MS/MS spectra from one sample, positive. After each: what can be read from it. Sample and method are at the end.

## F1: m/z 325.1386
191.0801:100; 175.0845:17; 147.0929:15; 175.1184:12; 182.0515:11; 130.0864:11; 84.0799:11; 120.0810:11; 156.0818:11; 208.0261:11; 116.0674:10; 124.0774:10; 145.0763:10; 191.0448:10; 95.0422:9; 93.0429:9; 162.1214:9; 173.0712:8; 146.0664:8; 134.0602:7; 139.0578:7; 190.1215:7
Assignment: Tentative composition C15H21N2O6+. Retention time: 3.2 min.

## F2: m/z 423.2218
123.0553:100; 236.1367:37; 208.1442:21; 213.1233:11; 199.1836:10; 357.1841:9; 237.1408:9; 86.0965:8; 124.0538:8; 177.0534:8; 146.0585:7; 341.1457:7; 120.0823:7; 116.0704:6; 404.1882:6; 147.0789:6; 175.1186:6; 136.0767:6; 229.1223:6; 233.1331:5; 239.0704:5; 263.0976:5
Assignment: Low-mass fragments fit 123.0553 C6H7N2O+, 116.0704 C5H10NO2+, 86.0965 C5H12N+. Retention time: 3.2 min.

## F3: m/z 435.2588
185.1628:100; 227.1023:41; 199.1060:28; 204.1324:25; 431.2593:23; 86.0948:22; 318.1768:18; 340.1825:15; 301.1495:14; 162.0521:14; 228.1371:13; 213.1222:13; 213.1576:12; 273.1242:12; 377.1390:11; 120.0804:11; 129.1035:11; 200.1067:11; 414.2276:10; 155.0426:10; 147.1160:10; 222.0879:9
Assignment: Tentative composition C22H35N4O5+. This spectrum alone may not be enough to confirm it. Retention time: 3.3 min.

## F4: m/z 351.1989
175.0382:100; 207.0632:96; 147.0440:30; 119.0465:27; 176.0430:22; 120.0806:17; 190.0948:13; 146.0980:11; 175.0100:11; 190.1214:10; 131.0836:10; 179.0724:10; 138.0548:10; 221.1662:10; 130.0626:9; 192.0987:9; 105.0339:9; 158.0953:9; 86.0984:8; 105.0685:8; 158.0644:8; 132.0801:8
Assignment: Low-mass fragments fit 138.0548 C7H8NO2+, 120.0806 C8H10N+. Retention time: 3.4 min.

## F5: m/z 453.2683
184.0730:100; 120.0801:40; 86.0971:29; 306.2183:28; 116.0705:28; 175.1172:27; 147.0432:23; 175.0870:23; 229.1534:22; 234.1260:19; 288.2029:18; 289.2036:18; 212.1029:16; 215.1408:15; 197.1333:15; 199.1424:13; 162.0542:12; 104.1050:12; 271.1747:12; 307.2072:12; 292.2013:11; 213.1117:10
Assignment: Low-mass fragments fit 116.0705 C5H10NO2+. Retention time: 3.9 min.

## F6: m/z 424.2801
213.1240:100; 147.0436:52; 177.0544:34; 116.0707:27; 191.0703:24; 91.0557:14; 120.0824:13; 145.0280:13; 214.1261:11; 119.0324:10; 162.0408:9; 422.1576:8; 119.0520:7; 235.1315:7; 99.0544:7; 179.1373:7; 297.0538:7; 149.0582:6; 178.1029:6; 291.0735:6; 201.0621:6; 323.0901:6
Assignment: Main product ions: 213.1240 C10H17N2O3+, 177.0544 C10H9O3+, 147.0436 C9H7O2+, 116.0707 C5H10NO2+. Tentative composition C22H38N3O5+. Retention time: 4.6 min.

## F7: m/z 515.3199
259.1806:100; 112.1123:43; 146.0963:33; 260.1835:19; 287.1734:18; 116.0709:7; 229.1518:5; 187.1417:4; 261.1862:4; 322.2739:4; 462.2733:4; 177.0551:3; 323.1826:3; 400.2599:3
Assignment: Ion C28H43N4O5+, likely [M+H]+ of C28H42N4O5; structure open. Retention time: 5.1 min.

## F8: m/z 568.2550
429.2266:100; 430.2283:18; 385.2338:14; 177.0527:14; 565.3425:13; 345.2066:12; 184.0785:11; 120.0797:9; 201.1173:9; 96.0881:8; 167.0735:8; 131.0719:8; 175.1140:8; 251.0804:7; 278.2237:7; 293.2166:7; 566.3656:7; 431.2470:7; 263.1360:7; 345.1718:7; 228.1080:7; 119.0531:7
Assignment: Ion C26H43NNaO9S+, likely [M+Na]+ of C26H43NO9S; structure open. This ion alone may not settle the call. Retention time: 5.3 min.

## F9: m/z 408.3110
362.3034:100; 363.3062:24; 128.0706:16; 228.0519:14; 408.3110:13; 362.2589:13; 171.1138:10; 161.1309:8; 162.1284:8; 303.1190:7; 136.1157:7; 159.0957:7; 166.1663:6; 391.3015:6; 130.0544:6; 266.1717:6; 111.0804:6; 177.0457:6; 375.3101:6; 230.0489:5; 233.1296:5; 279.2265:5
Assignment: Ion formula C24H42NO4+; adduct and structure open. Retention time: 5.7 min.

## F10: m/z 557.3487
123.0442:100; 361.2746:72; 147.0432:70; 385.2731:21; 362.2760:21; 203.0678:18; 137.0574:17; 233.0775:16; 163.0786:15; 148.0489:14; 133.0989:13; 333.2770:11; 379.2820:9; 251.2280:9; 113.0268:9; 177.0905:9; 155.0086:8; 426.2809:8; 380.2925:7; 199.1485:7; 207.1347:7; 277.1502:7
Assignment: Tentative composition C33H49O7+. A better scan would help confirm this. Retention time: 6.3 min.

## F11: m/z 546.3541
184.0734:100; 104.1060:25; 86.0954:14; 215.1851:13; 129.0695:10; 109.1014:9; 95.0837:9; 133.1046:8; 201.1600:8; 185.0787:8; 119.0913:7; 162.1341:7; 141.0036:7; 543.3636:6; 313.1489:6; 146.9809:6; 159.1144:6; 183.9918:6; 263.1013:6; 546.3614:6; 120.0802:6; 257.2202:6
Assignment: Ion C28H53NO7P+, likely [M+H]+ of C28H52NO7P; structure open. Likely class: Glycerophospholipids. Retention time: 6.7 min.

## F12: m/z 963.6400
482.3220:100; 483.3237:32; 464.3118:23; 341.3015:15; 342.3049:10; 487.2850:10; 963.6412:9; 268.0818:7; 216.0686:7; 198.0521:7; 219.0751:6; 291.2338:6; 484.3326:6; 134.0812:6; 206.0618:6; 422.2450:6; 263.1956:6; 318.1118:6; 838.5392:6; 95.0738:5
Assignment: Tentative composition C46H97N2O14P2+. Likely class: Glycerophospholipids. Retention time: 7.2 min.

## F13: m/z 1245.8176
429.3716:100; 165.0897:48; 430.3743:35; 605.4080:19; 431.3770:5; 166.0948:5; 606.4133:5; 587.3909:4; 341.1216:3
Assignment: Tentative composition C70H117O18+. This ion alone may not settle the call. Retention time: 7.5 min.

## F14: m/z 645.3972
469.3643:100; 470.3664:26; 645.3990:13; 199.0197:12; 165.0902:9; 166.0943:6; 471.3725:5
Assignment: Losses from the precursor: C6H8O6 to 469.3643. Tentative composition C35H58NaO9+. A better scan would help confirm this. Retention time: 7.5 min.

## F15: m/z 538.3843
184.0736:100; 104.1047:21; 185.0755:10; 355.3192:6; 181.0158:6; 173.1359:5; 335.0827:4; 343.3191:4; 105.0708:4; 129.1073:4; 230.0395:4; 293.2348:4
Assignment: Fragment formulas: 184.0736 C5H15NO4P+, 105.0708 C8H9+. Probably LPC 19:0, C27H56NO7P, as [M+H]+. Retention time: 7.8 min.

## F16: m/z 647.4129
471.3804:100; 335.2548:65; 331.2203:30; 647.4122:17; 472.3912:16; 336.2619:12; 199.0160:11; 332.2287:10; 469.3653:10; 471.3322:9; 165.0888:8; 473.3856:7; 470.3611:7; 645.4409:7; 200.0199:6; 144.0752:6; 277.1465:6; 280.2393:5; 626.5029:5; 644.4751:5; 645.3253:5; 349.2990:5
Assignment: Losses from the precursor: C6H8O6 to 471.3804. Peaks explained: 471.3804 C29H52NaO3+, 471.3322 C26H47O7+, 469.3653 C29H50NaO3+, 335.2548 C19H36NaO3+. Tentative composition C35H60NaO9+. Retention time: 7.9 min.

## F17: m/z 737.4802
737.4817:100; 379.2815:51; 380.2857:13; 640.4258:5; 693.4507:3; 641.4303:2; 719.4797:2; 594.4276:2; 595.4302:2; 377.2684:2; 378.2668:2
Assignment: Ion C40H66N4NaO7+, likely [M+Na]+ of C40H66N4O7; structure open. Likely class: Polypeptides. This ion alone may not settle the call. Retention time: 8.2 min.

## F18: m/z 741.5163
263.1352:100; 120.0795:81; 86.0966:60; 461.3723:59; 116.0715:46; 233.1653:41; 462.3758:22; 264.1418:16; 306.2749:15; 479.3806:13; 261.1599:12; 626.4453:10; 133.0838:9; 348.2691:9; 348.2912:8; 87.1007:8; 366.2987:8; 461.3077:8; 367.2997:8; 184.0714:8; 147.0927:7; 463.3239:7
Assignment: Tentative composition C42H69N4O7+. A better scan would help confirm this. Retention time: 8.4 min.

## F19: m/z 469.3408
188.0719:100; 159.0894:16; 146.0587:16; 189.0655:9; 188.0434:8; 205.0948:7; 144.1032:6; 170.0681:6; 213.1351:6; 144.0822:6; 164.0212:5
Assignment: Tentative composition C29H45N2O3+. A better scan would help confirm this. Retention time: 8.4 min.

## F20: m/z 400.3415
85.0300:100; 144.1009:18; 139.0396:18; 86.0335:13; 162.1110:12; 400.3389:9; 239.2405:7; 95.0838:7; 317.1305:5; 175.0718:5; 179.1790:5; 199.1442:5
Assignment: Main product ions: 179.1790 C13H23+, 139.0396 C7H7O3+. Tentative composition C23H46NO4+. Some main peaks are unassigned, so the spectrum may be mixed. Retention time: 8.8 min.

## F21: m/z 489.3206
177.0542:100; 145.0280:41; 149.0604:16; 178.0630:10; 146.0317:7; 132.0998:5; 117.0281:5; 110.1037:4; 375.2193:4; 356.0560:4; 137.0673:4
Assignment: Tentative composition C29H45O6+. Likely class: Cinnamic acids and derivatives. Retention time: 8.9 min.

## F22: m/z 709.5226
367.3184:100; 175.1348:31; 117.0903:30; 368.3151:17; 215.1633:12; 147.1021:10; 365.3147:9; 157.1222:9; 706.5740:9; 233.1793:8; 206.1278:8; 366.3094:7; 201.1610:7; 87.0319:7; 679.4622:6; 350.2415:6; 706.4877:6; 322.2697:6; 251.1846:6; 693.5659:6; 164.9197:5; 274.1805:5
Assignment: Low-mass fragments fit 157.1222 C9H17O2+, 147.1021 C7H15O3+. Retention time: 9.3 min.

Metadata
Species: Mus musculus
Instrument: maXis
Preparation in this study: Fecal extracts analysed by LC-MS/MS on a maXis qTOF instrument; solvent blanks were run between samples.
Sample metadata: material: feces; method: maXis qTOF, LC-MS/MS; treatment: antibiotics (ampicillin, vancomycin, neomycin, metronidazole) and bile acid gavage
Project: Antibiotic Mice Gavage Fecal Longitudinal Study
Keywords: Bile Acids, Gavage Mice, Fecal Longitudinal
